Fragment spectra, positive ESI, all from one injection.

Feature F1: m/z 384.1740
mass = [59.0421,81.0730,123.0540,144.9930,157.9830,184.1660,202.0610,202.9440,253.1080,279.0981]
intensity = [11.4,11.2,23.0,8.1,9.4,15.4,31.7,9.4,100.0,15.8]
annotation = ["","","C6H7N2O+","","","","C10H8N3O2+","","C16H15NO2+•",""]
Identity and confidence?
Tentative composition C21H26N3O2S+. Retention 9.2 min.

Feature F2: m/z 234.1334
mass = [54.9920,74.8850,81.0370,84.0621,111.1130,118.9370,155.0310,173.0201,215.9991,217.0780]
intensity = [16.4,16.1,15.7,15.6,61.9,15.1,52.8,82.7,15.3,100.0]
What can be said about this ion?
Tentative composition C10H20NO5+. Much of the strong signal is not assigned to this ion. Retention 9.2 min.

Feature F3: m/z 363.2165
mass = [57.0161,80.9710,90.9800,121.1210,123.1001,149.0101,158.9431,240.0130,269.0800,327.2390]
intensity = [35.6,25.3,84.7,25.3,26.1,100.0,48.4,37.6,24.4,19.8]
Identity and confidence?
Tentative composition C21H31O5+. A better scan would help confirm this. Much of the strong signal is not assigned to this ion. Retention 9.3 min.

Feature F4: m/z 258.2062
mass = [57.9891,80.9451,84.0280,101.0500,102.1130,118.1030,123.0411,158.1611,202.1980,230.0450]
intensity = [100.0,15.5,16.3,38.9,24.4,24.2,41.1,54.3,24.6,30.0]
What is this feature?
Tentative composition C14H28NO3+. Much of the strong signal is not assigned to this ion. Retention 9.2 min.

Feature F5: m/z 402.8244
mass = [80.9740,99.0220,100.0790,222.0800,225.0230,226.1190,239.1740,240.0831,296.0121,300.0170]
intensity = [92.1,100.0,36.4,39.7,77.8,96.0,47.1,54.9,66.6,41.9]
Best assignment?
Reads as inorganic or metal-containing ion. A better scan would help confirm this. Retention 9.3 min.

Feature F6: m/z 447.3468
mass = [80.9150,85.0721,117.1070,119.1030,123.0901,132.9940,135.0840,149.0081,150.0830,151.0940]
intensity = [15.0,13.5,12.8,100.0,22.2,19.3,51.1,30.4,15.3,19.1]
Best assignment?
Tentative composition C28H47O4+. Much of the strong signal is not assigned to this ion. Retention 9.3 min.

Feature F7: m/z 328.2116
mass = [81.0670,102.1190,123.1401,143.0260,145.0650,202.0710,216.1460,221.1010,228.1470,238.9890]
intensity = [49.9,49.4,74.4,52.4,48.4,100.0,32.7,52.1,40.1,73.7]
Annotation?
Tentative composition C17H30NO5+. Much of the strong signal is not assigned to this ion. Retention 9.2 min.

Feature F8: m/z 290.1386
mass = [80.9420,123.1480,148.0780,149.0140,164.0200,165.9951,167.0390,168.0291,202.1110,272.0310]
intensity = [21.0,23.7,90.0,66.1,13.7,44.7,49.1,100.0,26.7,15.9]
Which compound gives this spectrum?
Tentative composition C16H20NO4+. Much of the strong signal is not assigned to this ion. Retention 9.3 min.

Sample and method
Source: Homo sapiens
Instrument: Orbitrap Eclipse
Preparation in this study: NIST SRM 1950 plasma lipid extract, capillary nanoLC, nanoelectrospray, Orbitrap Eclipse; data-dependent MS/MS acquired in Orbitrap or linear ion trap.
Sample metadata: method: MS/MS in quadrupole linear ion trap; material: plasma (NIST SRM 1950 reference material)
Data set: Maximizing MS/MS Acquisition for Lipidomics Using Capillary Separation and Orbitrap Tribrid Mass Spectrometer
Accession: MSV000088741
